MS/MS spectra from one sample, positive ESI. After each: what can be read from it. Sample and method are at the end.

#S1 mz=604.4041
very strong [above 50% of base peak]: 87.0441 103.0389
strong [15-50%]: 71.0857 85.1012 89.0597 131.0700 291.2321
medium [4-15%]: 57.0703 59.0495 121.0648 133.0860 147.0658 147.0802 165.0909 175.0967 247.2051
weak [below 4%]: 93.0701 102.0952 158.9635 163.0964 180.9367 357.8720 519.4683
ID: [M+NH4]+ of C31H54O10; a weak lead is CCCCCCCCCc1ccc(OCCOCCOCCOCCOCCOCCOCCOCC(=O)O)cc1 or something close to it. Likely class: Phenol ethers. Elutes at 6.9 min.
Possible structures for C31H54O10 [M+NH4]+ (probability): 39% CCCCCCCCCc1ccc(OCCOCCOCCOCCOCCOCCOCCOCC(=O)O)cc1; 5% CCC(C)CCC(CC)c1ccc(OCCOCCOCCOCCOCCOCCOCCOCC(=O)O)cc1; 3% CCCCCCC(C)(C)c1ccc(OCCOCCOCCOCCOCCOCCOCCOCC(=O)O)cc1 (in silico); 53% none of these
Peak formulas, by exact mass: 57.0703: C4H9+; 59.0495: C3H7O+; 71.0857: C5H11+; 85.1012: C6H13+; 87.0441: C4H7O2+; 89.0597: C4H9O2+; 103.0389: C4H7O3+; 121.0648: C8H9O+; 131.0700: C6H11O3+; 133.0860: C6H13O3+; 147.0658: C6H11O4+; 147.0802: C10H11O+; 165.0909: C10H13O2+; 175.0967: C8H15O4+; 247.2051: C17H27O+; 291.2321: C19H31O2+

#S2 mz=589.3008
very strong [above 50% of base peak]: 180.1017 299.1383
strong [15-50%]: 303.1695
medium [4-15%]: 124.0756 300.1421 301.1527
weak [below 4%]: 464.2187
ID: [M+H]+ of C33H40N4O6; a weak lead is C=CC1=C(C)C(Cc2[nH]c(Cc3[nH]c(C=C4NC(=O)C(C)=C4CC)c(C)c3CCC(=O)O)c(CCC(=O)O)c2C)NC1=O or something close to it. Likely class: Tetrapyrroles and derivatives. Elutes at 6.9 min.
Peak formulas, by exact mass: 124.0756: C7H10NO+; 180.1017: C10H14NO2+; 299.1383: C17H19N2O3+; 303.1695: C17H23N2O3+

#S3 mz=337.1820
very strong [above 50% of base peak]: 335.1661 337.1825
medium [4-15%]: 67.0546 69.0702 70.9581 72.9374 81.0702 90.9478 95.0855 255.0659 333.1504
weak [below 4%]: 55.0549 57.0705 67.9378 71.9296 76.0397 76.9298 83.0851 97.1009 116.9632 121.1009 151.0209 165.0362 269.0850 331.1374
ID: Fragments with one fitting formula: 97.1009 C7H13+, 95.0855 C7H11+, 81.0702 C6H9+, 69.0702 C5H9+, 67.0546 C5H7+. Elutes at 7.0 min.

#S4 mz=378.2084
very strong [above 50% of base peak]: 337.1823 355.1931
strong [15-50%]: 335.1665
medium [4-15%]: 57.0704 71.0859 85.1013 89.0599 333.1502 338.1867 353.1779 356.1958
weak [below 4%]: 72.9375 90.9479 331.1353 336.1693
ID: Fragments with one fitting formula: 89.0599 C4H9O2+, 85.1013 C6H13+, 71.0859 C5H11+, 57.0704 C4H9+. Elutes at 7.0 min.

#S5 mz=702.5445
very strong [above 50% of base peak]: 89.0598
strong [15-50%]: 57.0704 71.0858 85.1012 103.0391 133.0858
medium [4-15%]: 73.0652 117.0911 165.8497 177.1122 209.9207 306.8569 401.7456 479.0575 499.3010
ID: Fragments with one fitting formula: 133.0858 C6H13O3+, 103.0391 C4H7O3+, 89.0598 C4H9O2+, 85.1012 C6H13+, 73.0652 C4H9O+, 71.0858 C5H11+, 57.0704 C4H9+. Elutes at 7.0 min.

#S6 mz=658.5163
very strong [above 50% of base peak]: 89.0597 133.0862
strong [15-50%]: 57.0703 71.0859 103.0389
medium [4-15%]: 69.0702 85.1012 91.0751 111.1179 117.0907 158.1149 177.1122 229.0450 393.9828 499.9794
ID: Fragments with one fitting formula: 133.0862 C6H13O3+, 117.0907 C6H13O2+, 103.0389 C4H7O3+, 91.0751 C4H11O2+, 89.0597 C4H9O2+, 85.1012 C6H13+, 71.0859 C5H11+, 69.0702 C5H9+, 57.0703 C4H9+. Elutes at 7.1 min.

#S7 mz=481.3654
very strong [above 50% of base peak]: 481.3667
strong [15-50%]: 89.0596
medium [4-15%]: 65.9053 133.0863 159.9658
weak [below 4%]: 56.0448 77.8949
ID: Fragments with one fitting formula: 133.0863 C6H13O3+, 89.0596 C4H9O2+. Elutes at 7.4 min.

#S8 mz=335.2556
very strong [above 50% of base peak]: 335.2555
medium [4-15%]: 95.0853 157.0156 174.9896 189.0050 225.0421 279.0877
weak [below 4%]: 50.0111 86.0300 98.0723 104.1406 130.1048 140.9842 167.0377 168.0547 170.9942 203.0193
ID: Best ion formula, uncertain: C19H36NaO3+. Another ion of the same compound would help confirm this. Elutes at 7.5 min.

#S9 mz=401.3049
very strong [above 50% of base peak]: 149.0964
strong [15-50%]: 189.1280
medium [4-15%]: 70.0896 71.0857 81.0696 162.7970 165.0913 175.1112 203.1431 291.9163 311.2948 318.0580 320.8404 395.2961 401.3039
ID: Ion C26H41O3+, likely [M+H]+ of C26H40O3; structure open. Elutes at 7.7 min.
Peak formulas, by exact mass: 71.0857: C5H11+; 81.0696: C6H9+; 149.0964: C10H13O+; 165.0913: C10H13O2+; 175.1112: C12H15O+; 189.1280: C13H17O+; 203.1431: C14H19O+ (C12H22O2 lost); 401.3039: C26H41O3+ (precursor)

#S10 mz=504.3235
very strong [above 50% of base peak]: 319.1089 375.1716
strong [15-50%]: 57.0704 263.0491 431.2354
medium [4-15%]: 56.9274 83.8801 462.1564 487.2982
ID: Tentatively CC(C)(C)c1cc2c(c(C(C)(C)C)c1)OP(=O)(O)Oc1c(cc(C(C)(C)C)cc1C(C)(C)C)C2 (C29H43O4P, [M+NH4]+). Elutes at 7.7 min.
Possible structures for C29H43O4P [M+NH4]+ (probability): 62% CC(C)(C)c1cc2c(c(C(C)(C)C)c1)OP(=O)(O)Oc1c(cc(C(C)(C)C)cc1C(C)(C)C)C2; 38% none of these
Peak formulas, by exact mass: 57.0704: C4H9+; 319.1089: C17H20O4P+ (C12H27N lost); 375.1716: C21H28O4P+ (C8H19N lost); 431.2354: C25H36O4P+ (C4H11N lost); 487.2982: C29H44O4P+ (NH3 lost)

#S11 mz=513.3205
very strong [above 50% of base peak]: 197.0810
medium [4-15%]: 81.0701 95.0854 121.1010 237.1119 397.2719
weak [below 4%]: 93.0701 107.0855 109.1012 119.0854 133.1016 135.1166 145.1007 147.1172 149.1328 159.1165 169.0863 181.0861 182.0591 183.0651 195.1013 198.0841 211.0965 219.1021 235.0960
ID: Tentative formulas, best first: C31H45O6+ (score 0.89, explains 90%). Under C31H45O6+: assigned ions: 237.1119 C13H17O4+, 197.0810 C10H13O4+, 121.1010 C9H13+, 95.0854 C7H11+, 81.0701 C6H9+. Elutes at 8.0 min.

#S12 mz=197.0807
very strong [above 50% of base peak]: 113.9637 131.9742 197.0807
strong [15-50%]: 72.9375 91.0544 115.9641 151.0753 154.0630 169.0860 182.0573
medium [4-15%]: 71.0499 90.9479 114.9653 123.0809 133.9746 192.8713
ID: Best ion formula, uncertain: C10H13O4+. The call may need more than this one scan. Elutes at 8.0 min.

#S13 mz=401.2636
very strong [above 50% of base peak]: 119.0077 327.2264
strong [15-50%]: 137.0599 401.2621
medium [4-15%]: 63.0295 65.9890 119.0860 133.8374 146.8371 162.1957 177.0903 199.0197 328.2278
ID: Fragments with one fitting formula: 137.0599 C8H9O2+, 119.0860 C9H11+. Elutes at 8.2 min.

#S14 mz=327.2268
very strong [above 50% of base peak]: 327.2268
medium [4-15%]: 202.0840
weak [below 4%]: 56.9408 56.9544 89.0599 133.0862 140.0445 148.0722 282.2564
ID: Fragments with one fitting formula: 133.0862 C6H13O3+, 89.0599 C4H9O2+. Elutes at 8.4 min.

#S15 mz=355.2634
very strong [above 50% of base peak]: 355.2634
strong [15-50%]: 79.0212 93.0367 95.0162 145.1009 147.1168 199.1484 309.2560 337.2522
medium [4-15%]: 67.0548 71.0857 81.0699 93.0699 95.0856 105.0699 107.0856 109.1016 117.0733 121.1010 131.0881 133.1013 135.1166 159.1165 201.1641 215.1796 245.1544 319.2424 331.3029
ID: Composition C24H35O2+; not identified further. Elutes at 8.4 min.
Peak formulas, by exact mass: 67.0548: C5H7+; 71.0857: C5H11+; 81.0699: C6H9+; 93.0699: C7H9+; 95.0856: C7H11+; 105.0699: C8H9+; 107.0856: C8H11+; 109.1016: C8H13+; 121.1010: C9H13+; 133.1013: C10H13+; 135.1166: C10H15+; 145.1009: C11H13+; 147.1168: C11H15+; 159.1165: C12H15+ (C12H20O2 lost); 199.1484: C15H19+ (C9H16O2 lost); 201.1641: C15H21+ (C9H14O2 lost); 215.1796: C16H23+ (C8H12O2 lost); 245.1544: C16H21O2+ (C8H14 lost); 319.2424: C24H31+ (2 H2O lost); 337.2522: C24H33O+ (H2O lost); 355.2634: C24H35O2+ (precursor)

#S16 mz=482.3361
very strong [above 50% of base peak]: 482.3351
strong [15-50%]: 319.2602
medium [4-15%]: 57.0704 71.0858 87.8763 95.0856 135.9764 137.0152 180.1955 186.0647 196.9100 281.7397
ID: Fragments with one fitting formula: 95.0856 C7H11+, 71.0858 C5H11+, 57.0704 C4H9+. Elutes at 8.5 min.

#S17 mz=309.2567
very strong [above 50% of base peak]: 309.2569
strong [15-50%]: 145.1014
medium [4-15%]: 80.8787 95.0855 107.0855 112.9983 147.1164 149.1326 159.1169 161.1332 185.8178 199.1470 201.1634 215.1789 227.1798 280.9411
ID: Best ion formula, uncertain: C23H33+. Elutes at 9.4 min.
Peak formulas, by exact mass: 95.0855: C7H11+; 107.0855: C8H11+; 145.1014: C11H13+ (C12H20 lost); 147.1164: C11H15+ (C12H18 lost); 149.1326: C11H17+ (C12H16 lost); 159.1169: C12H15+ (C11H18 lost); 161.1332: C12H17+ (C11H16 lost); 201.1634: C15H21+ (C8H12 lost); 215.1789: C16H23+ (C7H10 lost); 227.1798: C17H23+ (C6H10 lost); 309.2569: C23H33+ (precursor)

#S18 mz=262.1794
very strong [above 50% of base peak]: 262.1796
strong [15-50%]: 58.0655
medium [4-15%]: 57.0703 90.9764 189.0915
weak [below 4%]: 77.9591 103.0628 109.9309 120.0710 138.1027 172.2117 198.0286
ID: Composition C16H24NO2+; not identified further. This scan alone may not settle the call. Elutes at 11.8 min.
Peak formulas, by exact mass: 57.0703: C4H9+; 58.0655: C3H8N+; 189.0915: C12H13O2+ (C4H11N lost); 262.1796: C16H24NO2+ (precursor)

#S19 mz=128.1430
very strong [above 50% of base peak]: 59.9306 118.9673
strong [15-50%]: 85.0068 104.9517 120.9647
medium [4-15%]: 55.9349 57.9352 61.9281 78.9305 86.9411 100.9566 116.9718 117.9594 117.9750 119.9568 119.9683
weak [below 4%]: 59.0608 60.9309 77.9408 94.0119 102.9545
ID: Best ion formula, uncertain: C8H18N+. Much of the strong signal is not assigned to this ion. Elutes at 11.8 min.

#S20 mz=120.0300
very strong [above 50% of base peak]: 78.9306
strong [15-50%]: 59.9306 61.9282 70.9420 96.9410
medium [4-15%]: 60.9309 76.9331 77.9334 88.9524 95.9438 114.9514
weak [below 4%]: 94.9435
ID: Reads as inorganic or metal-containing ion. Elutes at 11.8 min.

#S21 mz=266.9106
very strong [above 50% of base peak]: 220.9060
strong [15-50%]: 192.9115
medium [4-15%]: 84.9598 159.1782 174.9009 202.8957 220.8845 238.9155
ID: Neutral losses: CO to 238.9155, CH2O2 to 220.9060, C2H2O3 to 192.9115. Elutes at 12.0 min.

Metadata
Organism: Homo sapiens
Acquired on: Q Exactive
Preparation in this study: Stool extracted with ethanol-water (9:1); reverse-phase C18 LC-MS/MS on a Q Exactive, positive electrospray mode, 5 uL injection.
Extract: ethanol-water (9:1)
Method: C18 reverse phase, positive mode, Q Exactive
Time: visit 1
Treatment: sleep restriction/sleep loss
Material: stool
Study: ONR Primary - Stool
MassIVE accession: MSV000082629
